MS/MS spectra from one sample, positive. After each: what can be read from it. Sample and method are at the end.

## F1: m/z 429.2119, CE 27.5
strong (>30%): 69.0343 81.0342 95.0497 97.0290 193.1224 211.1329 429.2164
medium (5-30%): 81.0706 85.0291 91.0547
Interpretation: Low-mass fragments fit 97.0290 C5H5O2+, 95.0497 C6H7O+, 91.0547 C7H7+, 85.0291 C4H5O2+. Possible markers: 91.0547 (benzyl or tropylium). No confident formula. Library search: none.

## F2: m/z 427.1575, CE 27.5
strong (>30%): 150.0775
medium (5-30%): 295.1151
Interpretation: [M+H]+ of C16H22N6O8; best candidate, uncertain: CC(O)C(NC(=O)N(C)c1ncnc2c1ncn2C1OC(CO)C(O)C1O)C(=O)O.
Annotated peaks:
m/z 150.0775 C6H8N5+
m/z 295.1151 C11H15N6O4+
Ranked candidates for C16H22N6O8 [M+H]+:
0.68 CC(O)C(NC(=O)N(C)c1ncnc2c1ncn2C1OC(CO)C(O)C1O)C(=O)O
0.04 CN(C(=O)NC1OCC(O)C1O)c1ncnc2c1ncn2C1OC(CO)C(O)C1O
0.03 CC(O)C(NC(=O)N(C)c1ncnc2c1ncn2C1(CO)OCC(O)C1O)C(=O)O
0.25 not listed

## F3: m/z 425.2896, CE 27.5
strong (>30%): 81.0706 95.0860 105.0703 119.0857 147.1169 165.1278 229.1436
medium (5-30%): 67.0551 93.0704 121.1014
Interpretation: C24H41O6+; most likely C24H40O6 as [M+H]+. No structure assigned.
Annotated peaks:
m/z 67.0551 C5H7+
m/z 81.0706 C6H9+
m/z 93.0704 C7H9+
m/z 95.0860 C7H11+
m/z 105.0703 C8H9+
m/z 119.0857 C9H11+
m/z 121.1014 C9H13+
m/z 147.1169 C11H15+
m/z 165.1278 C11H17O+
m/z 229.1436 C12H21O4+

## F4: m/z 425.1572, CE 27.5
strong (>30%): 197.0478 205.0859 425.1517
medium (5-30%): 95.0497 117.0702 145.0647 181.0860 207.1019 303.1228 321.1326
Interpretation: Low-mass fragments fit 145.0647 C10H9O+, 117.0702 C9H9+, 95.0497 C6H7O+. No confident formula. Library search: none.

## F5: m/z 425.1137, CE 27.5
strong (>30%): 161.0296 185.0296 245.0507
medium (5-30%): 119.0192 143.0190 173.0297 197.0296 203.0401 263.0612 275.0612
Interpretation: Neutral losses: C6H10O5 to 263.0612, C6H12O6 to 245.0507. No confident formula. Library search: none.

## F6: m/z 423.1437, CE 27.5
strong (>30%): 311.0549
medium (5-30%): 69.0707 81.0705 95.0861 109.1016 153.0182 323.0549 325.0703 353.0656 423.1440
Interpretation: Best ion formula, uncertain: C24H23O7+.
Annotated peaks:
m/z 69.0707 C5H9+
m/z 81.0705 C6H9+
m/z 95.0861 C7H11+
m/z 109.1016 C8H13+
m/z 153.0182 C7H5O4+
m/z 311.0549 C17H11O6+
m/z 323.0549 C18H11O6+
m/z 353.0656 C19H13O7+ (C5H10 lost)
m/z 423.1440 C24H23O7+ (precursor)

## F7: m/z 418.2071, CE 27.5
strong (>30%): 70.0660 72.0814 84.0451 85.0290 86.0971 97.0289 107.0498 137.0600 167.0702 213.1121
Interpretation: Best ion formula, uncertain: C19H32NO9+.
Annotated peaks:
m/z 85.0290 C4H5O2+
m/z 97.0289 C5H5O2+
m/z 107.0498 C7H7O+
m/z 137.0600 C8H9O2+
m/z 167.0702 C9H11O3+
m/z 213.1121 C11H17O4+

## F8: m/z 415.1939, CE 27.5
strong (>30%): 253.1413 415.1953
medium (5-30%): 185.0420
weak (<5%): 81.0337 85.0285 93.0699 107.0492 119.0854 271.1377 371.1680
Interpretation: Neutral losses: C6H10O5 to 253.1413. No confident formula. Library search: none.

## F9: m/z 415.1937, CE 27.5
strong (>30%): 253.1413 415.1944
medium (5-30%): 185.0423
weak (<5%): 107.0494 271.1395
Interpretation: Neutral losses: C6H10O5 to 253.1413. Formula candidates: C18H32NaO9+ (81% of fragment height). The first would be C18H32O9 as [M+Na]+. If C18H32NaO9+: main product ions: 253.1413 C12H22NaO4+, 185.0423 C6H10NaO5+. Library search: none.

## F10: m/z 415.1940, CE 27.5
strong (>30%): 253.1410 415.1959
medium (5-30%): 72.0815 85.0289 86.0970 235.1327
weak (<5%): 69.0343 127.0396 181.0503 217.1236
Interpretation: Neutral losses: C6H10O5 to 253.1410. Low-mass fragments fit 86.0970 C5H12N+, 85.0289 C4H5O2+. No confident formula. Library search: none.

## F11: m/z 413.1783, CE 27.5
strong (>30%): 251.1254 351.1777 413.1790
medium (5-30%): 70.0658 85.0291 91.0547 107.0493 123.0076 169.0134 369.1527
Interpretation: Neutral losses: C6H10O5 to 251.1254. Low-mass fragments fit 107.0493 C7H7O+, 91.0547 C7H7+. No confident formula. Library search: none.

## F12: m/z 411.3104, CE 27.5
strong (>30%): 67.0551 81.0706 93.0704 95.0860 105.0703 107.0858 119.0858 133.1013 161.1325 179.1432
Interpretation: C24H43O5+; most likely C24H42O5 as [M+H]+. No structure assigned.
Annotated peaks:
m/z 67.0551 C5H7+
m/z 81.0706 C6H9+
m/z 93.0704 C7H9+
m/z 95.0860 C7H11+
m/z 105.0703 C8H9+
m/z 107.0858 C8H11+
m/z 119.0858 C9H11+
m/z 133.1013 C10H13+
m/z 161.1325 C12H17+
m/z 179.1432 C12H19O+

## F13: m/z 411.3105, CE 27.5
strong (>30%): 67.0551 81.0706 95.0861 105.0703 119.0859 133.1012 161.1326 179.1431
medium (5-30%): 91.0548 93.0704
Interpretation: C24H43O5+; most likely C24H42O5 as [M+H]+. No structure assigned.
Annotated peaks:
m/z 67.0551 C5H7+
m/z 81.0706 C6H9+
m/z 91.0548 C7H7+
m/z 93.0704 C7H9+
m/z 95.0861 C7H11+
m/z 105.0703 C8H9+
m/z 119.0859 C9H11+
m/z 133.1012 C10H13+
m/z 161.1326 C12H17+
m/z 179.1431 C12H19O+

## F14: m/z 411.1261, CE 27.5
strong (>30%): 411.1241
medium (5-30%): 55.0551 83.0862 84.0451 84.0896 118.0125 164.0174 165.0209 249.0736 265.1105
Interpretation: Neutral losses: C6H10O5 to 249.0736. Low-mass fragments fit 84.0451 C4H6NO+, 83.0862 C6H11+. Possible markers: 84.0451 (glutamate or glutamine fragment). No confident formula. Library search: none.

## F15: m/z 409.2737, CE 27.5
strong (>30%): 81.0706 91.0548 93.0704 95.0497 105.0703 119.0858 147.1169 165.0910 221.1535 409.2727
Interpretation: C27H37O3+; most likely C27H36O3 as [M+H]+. No structure assigned.
Annotated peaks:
m/z 81.0706 C6H9+
m/z 91.0548 C7H7+
m/z 93.0704 C7H9+
m/z 95.0497 C6H7O+
m/z 105.0703 C8H9+
m/z 119.0858 C9H11+
m/z 147.1169 C11H15+
m/z 165.0910 C10H13O2+
m/z 221.1535 C14H21O2+
m/z 409.2727 C27H37O3+ (precursor)
Ranked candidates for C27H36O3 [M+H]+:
0.23 Apo-10'-violaxanthal, CC(C=CC=O)=CC=CC=C(C)C=CC=C(C)C=CC12OC1(C)CC(O)CC2(C)C
0.05 CC(C=CC=O)=CC=CC=C(C)C=CC=C(C)C1C=C2C(C)(C)CC(O)CC2(C)O1 (in silico)
0.03 CC(=O)CCCC(C)(C)C(=O)C=CC(C)=CC=CC(C)=CC=CC=C(C)C=CC=O
0.69 not listed

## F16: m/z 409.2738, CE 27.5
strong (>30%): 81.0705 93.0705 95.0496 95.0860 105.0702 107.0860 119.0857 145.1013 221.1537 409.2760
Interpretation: C27H37O3+; most likely C27H36O3 as [M+H]+. No structure assigned.
Annotated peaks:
m/z 81.0705 C6H9+
m/z 93.0705 C7H9+
m/z 95.0496 C6H7O+
m/z 95.0860 C7H11+
m/z 105.0702 C8H9+
m/z 107.0860 C8H11+
m/z 119.0857 C9H11+
m/z 145.1013 C11H13+
m/z 221.1537 C14H21O2+
m/z 409.2760 C27H37O3+ (precursor)
Ranked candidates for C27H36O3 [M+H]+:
0.23 Apo-10'-violaxanthal, CC(C=CC=O)=CC=CC=C(C)C=CC=C(C)C=CC12OC1(C)CC(O)CC2(C)C
0.05 CC(C=CC=O)=CC=CC=C(C)C=CC=C(C)C1C=C2C(C)(C)CC(O)CC2(C)O1 (in silico)
0.03 CC(=O)CCCC(C)(C)C(=O)C=CC(C)=CC=CC(C)=CC=CC=C(C)C=CC=O
0.69 not listed

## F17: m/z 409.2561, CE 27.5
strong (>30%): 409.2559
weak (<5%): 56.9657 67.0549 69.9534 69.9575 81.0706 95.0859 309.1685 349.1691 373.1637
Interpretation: Best ion formula, uncertain: C21H38NaO6+.
Annotated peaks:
m/z 67.0549 C5H7+
m/z 81.0706 C6H9+
m/z 95.0859 C7H11+
m/z 309.1685 C15H26NaO5+
m/z 409.2559 C21H38NaO6+ (precursor)

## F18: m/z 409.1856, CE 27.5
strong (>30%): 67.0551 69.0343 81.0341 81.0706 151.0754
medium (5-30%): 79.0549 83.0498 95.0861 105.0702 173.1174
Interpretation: Best ion formula, uncertain: C21H29O8+.
Annotated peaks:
m/z 67.0551 C5H7+
m/z 69.0343 C4H5O+
m/z 79.0549 C6H7+
m/z 81.0341 C5H5O+
m/z 81.0706 C6H9+
m/z 83.0498 C5H7O+
m/z 95.0861 C7H11+
m/z 105.0702 C8H9+
m/z 151.0754 C9H11O2+
m/z 173.1174 C9H17O3+

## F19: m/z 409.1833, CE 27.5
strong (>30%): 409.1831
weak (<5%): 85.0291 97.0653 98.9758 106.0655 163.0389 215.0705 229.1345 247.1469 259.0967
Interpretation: Low-mass fragments fit 106.0655 C7H8N+, 97.0653 C6H9O+, 85.0291 C4H5O2+. No confident formula. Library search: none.

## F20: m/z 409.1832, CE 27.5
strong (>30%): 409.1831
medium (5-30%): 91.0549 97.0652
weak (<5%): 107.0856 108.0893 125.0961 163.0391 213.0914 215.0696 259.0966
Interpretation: Low-mass fragments fit 125.0961 C8H13O+, 107.0856 C8H11+, 97.0652 C6H9O+, 91.0549 C7H7+. Possible markers: 91.0549 (benzyl or tropylium). No confident formula. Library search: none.

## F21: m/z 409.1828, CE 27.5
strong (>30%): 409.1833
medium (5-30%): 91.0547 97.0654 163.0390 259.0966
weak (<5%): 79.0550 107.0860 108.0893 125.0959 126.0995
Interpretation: Low-mass fragments fit 107.0860 C8H11+, 97.0654 C6H9O+, 91.0547 C7H7+. Possible markers: 91.0547 (benzyl or tropylium). Formula candidates: C19H30NaO8+ (58% of fragment height). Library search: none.

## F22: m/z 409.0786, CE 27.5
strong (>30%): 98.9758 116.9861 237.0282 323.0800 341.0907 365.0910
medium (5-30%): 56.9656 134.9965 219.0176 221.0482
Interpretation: Reads as calcium adduct ion (CaC17H21O9+).

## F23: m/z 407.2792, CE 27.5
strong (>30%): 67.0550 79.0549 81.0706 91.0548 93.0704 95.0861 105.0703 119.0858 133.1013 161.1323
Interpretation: C24H39O5+; most likely C24H38O5 as [M+H]+. No structure assigned.
Annotated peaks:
m/z 67.0550 C5H7+
m/z 79.0549 C6H7+
m/z 81.0706 C6H9+
m/z 91.0548 C7H7+
m/z 93.0704 C7H9+
m/z 95.0861 C7H11+
m/z 105.0703 C8H9+
m/z 119.0858 C9H11+
m/z 133.1013 C10H13+
m/z 161.1323 C12H17+

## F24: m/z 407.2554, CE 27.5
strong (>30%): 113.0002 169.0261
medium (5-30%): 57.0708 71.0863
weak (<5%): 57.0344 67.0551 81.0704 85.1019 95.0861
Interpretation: C20H40O6P+; most likely C20H39O6P as [M+H]+. No structure assigned.
Annotated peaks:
m/z 57.0344 C3H5O+
m/z 57.0708 C4H9+
m/z 71.0863 C5H11+
m/z 113.0002 CH6O4P+
m/z 169.0261 C4H10O5P+
Ranked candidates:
0.16 CCCCCCCCCCCCCCCC(=O)OCC1COP(=O)(OC)O1 as [M+H]+ (in silico)
0.09 CCCCCCCCCCCCCCCC(=O)OCC(O)COP(=O)(O)OC as [M+H-H2O]+
0.75 not listed

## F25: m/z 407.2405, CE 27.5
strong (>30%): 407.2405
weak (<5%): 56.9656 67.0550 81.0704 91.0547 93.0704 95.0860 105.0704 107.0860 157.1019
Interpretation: Best ion formula, uncertain: C21H36NaO6+.
Annotated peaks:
m/z 67.0550 C5H7+
m/z 81.0704 C6H9+
m/z 91.0547 C7H7+
m/z 93.0704 C7H9+
m/z 95.0860 C7H11+
m/z 105.0704 C8H9+
m/z 107.0860 C8H11+
m/z 157.1019 C12H13+
m/z 407.2405 C21H36NaO6+ (precursor)

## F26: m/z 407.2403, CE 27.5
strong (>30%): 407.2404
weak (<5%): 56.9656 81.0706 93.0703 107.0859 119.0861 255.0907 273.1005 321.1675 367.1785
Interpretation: Best ion formula, uncertain: C21H36NaO6+.
Annotated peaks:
m/z 81.0706 C6H9+
m/z 93.0703 C7H9+
m/z 107.0859 C8H11+
m/z 119.0861 C9H11+
m/z 321.1675 C16H26NaO5+ (C5H10O lost)
m/z 407.2404 C21H36NaO6+ (precursor)

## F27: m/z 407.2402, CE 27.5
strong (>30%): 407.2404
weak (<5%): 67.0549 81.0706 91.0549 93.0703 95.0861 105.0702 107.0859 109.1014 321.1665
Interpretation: C21H36NaO6+; most likely C21H36O6 as [M+Na]+. No structure assigned.
Annotated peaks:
m/z 67.0549 C5H7+
m/z 81.0706 C6H9+
m/z 91.0549 C7H7+
m/z 93.0703 C7H9+
m/z 95.0861 C7H11+
m/z 105.0702 C8H9+
m/z 107.0859 C8H11+
m/z 109.1014 C8H13+
m/z 407.2404 C21H36NaO6+ (precursor)

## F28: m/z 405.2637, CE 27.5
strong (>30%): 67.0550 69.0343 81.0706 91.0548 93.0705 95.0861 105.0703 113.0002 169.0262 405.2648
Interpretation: Composition C24H37O5+; not identified further.
Annotated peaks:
m/z 67.0550 C5H7+
m/z 69.0343 C4H5O+
m/z 81.0706 C6H9+
m/z 91.0548 C7H7+
m/z 93.0705 C7H9+
m/z 95.0861 C7H11+
m/z 105.0703 C8H9+
m/z 405.2648 C24H37O5+ (precursor)

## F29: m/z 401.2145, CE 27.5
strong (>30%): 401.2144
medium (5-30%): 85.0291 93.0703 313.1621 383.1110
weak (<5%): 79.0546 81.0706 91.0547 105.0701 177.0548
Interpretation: Low-mass fragments fit 105.0701 C8H9+, 93.0703 C7H9+, 91.0547 C7H7+, 79.0546 C6H7+. Possible markers: 91.0547 (benzyl or tropylium). No confident formula. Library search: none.

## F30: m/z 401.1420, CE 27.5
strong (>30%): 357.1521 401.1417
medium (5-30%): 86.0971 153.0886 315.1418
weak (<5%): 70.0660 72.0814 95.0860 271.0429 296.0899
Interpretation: Neutral losses: CO2 to 357.1521, C3H2O3 to 315.1418. Low-mass fragments fit 95.0860 C7H11+, 86.0971 C5H12N+. No confident formula. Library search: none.

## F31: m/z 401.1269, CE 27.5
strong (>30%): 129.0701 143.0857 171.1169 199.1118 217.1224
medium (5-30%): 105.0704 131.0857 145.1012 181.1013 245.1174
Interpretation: Low-mass fragments fit 171.1169 C13H15+, 145.1012 C11H13+, 143.0857 C11H11+, 131.0857 C10H11+, 129.0701 C10H9+, 105.0704 C8H9+. Formula candidates: C18H25O8S+ (93% of fragment height). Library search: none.

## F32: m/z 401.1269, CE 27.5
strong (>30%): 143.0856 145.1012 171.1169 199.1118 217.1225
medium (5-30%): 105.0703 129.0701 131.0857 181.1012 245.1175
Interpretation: Low-mass fragments fit 171.1169 C13H15+, 145.1012 C11H13+, 143.0856 C11H11+, 131.0857 C10H11+, 129.0701 C10H9+, 105.0703 C8H9+. Formula candidates: C18H25O8S+ (93% of fragment height). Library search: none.

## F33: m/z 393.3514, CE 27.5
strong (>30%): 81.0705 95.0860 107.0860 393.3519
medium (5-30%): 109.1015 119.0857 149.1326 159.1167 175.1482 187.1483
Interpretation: Best ion formula, uncertain: C29H45+.
Annotated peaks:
m/z 81.0705 C6H9+
m/z 95.0860 C7H11+
m/z 107.0860 C8H11+
m/z 109.1015 C8H13+
m/z 119.0857 C9H11+
m/z 149.1326 C11H17+
m/z 159.1167 C12H15+
m/z 175.1482 C13H19+
m/z 187.1483 C14H19+
m/z 393.3519 C29H45+ (precursor)

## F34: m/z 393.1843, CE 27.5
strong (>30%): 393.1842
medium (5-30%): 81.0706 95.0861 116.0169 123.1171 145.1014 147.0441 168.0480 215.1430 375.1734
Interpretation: Best ion formula, uncertain: C20H29N2O4S+.
Annotated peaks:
m/z 81.0706 C6H9+
m/z 95.0861 C7H11+
m/z 116.0169 C4H6NOS+
m/z 123.1171 C9H15+
m/z 145.1014 C11H13+
m/z 147.0441 C9H7O2+
m/z 168.0480 C8H10NOS+
m/z 215.1430 C15H19O+
m/z 375.1734 C20H27N2O3S+ (H2O lost)
m/z 393.1842 C20H29N2O4S+ (precursor)

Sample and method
Organism listed for the study: Taraxacum mongolicum
MS platform: Q Exactive
Study: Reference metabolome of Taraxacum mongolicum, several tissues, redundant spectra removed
